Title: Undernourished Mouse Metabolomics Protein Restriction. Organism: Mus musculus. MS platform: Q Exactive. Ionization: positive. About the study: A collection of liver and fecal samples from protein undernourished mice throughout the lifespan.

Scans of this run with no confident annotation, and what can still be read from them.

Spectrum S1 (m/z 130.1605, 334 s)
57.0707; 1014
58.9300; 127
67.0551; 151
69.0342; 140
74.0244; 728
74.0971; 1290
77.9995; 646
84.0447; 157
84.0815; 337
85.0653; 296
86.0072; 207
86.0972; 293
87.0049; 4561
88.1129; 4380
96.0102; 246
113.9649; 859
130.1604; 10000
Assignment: Composition C8H20N+; not identified further. This scan alone may not settle the call.

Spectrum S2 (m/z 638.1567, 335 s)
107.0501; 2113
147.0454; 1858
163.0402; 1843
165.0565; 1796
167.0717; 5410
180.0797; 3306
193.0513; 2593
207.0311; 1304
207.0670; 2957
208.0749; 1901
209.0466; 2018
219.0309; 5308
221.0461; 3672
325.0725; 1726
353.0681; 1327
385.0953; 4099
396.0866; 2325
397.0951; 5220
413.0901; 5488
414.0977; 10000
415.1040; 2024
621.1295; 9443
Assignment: Tentative formulas, best first: C24H32NO19+, score 0.38; C31H28NO14+, score 0.16; C19H32N3O21+, score 0.14. Precursor loses NH3 to 621.1295.

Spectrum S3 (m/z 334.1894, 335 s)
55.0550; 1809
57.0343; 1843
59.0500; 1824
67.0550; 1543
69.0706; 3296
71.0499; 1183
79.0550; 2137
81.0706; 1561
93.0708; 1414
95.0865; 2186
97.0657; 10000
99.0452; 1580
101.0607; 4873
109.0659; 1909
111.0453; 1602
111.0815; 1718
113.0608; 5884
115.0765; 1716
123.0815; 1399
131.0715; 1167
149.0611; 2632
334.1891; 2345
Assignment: Tentative formulas, best first: C15H28NO7+, score 0.38. Low-mass fragments fit 95.0865 C7H11+, 79.0550 C6H7+, 69.0706 C5H9+.

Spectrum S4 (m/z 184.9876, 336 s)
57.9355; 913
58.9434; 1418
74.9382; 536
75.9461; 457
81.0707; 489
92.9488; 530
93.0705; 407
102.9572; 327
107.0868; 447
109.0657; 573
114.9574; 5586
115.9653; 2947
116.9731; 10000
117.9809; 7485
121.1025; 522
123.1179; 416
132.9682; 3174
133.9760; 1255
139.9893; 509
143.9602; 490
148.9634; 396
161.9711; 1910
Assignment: Likely inorganic or metal-containing ion.

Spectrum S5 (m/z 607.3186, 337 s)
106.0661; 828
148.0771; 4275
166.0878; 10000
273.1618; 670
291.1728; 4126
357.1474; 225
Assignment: Ion formula probably C33H43N4O7+. Class: Tetrapyrroles and derivatives. This scan alone may not settle the call.

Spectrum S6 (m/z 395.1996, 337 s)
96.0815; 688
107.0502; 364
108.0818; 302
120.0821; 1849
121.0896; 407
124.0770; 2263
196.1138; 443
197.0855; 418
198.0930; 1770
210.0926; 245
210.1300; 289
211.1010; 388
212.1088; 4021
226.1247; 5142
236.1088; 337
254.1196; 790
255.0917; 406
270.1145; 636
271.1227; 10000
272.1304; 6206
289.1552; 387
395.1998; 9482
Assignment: Tentative formulas, best first: C23H27N2O4+, score 0.21.

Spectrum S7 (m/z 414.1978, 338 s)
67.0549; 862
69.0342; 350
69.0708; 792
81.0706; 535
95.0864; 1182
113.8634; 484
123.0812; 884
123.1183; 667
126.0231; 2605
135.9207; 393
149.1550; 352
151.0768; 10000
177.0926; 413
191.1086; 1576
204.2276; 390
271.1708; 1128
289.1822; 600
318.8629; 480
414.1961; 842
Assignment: Ion C20H32NO6S+, likely [M+H]+ of C20H31NO6S; structure open. This scan alone may not settle the call.
Ranked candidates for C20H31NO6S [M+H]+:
  Cc1c(O)cc2c(c1C)OC(C)(CCCC(C)C(=O)NCCS(=O)(=O)O)CC2 (in silico), p=0.17
  none of these, p=0.83

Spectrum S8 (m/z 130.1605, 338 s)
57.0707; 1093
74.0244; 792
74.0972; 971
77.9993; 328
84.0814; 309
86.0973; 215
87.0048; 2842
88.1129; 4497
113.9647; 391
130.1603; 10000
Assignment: Composition C8H20N+; not identified further. Class: Organonitrogen compounds. This scan alone may not settle the call.

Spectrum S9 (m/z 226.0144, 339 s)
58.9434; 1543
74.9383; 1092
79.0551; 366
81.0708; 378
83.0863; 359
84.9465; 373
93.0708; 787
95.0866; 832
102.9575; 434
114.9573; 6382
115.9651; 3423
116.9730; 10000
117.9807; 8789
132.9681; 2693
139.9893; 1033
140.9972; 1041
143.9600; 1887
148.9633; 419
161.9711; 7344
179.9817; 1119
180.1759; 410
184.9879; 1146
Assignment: Likely inorganic or metal-containing ion.

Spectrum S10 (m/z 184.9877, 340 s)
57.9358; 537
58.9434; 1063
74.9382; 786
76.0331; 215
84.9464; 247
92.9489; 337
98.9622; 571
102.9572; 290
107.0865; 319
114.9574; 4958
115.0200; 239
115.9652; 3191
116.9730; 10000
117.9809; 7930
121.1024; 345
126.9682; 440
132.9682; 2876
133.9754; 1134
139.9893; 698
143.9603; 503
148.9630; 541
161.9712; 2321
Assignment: Likely inorganic or metal-containing ion.

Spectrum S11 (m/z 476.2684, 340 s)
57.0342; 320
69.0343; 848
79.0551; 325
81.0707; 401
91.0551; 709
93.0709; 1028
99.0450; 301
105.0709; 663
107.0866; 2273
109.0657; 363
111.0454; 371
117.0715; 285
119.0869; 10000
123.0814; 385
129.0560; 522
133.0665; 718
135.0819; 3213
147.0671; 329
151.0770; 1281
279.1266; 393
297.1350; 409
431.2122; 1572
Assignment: Ion formula probably C26H38NO7+.

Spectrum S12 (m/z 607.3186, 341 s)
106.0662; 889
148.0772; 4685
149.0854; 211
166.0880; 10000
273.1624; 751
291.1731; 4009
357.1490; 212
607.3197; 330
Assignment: Ion formula probably C33H43N4O7+. Class: Tetrapyrroles and derivatives. This scan alone may not settle the call.

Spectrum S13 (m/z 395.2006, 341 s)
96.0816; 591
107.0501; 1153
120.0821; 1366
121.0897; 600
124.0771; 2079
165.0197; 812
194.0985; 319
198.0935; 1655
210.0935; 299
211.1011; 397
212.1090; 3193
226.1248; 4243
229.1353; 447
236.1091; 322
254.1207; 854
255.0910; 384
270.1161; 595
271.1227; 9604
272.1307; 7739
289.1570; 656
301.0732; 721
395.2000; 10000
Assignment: Ion formula probably C23H27N2O4+. This scan alone may not settle the call.

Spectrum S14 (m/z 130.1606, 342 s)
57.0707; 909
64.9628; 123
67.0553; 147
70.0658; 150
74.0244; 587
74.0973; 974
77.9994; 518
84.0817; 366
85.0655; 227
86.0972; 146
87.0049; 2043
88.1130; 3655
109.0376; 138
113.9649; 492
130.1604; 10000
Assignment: Composition C8H20N+; not identified further. Class: Organonitrogen compounds. This scan alone may not settle the call.

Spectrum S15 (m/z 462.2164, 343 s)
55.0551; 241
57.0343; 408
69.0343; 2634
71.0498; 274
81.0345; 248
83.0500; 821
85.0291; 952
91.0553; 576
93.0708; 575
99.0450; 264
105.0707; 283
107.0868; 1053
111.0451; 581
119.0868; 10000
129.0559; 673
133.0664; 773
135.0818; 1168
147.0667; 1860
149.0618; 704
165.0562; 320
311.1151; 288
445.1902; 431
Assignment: Tentative formulas, best first: C24H32NO8+, score 0.24; C17H36NO13+, score 0.17; C23H33N3O5P+, score 0.09. Low-mass fragments fit 107.0868 C8H11+, 93.0708 C7H9+.

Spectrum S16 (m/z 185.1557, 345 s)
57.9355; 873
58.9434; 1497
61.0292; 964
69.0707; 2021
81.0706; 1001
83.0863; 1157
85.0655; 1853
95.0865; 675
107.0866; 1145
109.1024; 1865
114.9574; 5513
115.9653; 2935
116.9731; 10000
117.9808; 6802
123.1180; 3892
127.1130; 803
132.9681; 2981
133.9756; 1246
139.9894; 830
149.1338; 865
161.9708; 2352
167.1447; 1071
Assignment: Ion C11H21O2+, likely [M+H]+ of C11H20O2; structure open. Some main peaks are unassigned, so the spectrum may be mixed.

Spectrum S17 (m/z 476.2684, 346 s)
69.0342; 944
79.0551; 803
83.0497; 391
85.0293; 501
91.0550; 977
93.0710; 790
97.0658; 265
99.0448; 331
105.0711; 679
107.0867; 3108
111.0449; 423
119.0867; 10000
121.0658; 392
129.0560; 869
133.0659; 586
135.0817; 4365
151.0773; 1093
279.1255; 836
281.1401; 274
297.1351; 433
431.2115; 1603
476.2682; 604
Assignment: Ion formula probably C26H38NO7+.

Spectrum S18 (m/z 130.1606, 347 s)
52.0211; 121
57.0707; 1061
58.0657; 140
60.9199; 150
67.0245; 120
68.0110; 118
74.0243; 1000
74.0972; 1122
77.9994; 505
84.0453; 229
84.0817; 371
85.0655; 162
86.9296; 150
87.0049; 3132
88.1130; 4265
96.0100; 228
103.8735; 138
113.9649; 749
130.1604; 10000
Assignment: Composition C8H20N+; not identified further. Class: Organonitrogen compounds. This scan alone may not settle the call.

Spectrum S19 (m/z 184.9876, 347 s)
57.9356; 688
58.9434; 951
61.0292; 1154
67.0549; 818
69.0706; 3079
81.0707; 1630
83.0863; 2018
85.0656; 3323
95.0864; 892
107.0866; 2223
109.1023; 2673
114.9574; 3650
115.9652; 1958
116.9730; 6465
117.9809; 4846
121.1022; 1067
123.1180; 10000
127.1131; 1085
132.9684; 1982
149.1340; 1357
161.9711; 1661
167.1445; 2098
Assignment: Likely inorganic or metal-containing ion. This scan alone may not settle the call.

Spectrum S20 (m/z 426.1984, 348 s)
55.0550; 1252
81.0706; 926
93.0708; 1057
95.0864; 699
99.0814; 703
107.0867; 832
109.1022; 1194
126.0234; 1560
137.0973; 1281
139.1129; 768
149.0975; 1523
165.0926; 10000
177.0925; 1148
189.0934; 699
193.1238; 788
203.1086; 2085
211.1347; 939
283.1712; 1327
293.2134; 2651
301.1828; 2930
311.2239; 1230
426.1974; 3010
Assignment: Tentative formulas, best first: C21H32NO6S+, score 0.09. Low-mass fragments fit 109.1022 C8H13+, 93.0708 C7H9+, 55.0550 C4H7+.

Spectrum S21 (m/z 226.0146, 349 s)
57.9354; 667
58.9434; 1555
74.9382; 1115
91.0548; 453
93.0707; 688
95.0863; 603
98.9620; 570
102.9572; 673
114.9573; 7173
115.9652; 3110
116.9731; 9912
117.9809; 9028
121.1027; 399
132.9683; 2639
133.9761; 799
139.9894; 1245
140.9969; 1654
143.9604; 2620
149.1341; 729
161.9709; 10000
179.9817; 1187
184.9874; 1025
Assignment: Likely inorganic or metal-containing ion.

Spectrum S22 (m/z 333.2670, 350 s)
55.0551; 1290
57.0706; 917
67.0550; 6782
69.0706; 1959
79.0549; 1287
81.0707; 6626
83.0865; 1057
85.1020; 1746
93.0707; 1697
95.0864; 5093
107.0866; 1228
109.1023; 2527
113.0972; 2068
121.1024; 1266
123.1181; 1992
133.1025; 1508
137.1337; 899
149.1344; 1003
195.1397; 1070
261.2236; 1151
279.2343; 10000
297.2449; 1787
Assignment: Ion formula probably C18H37O5+. This ion alone may not settle the call.
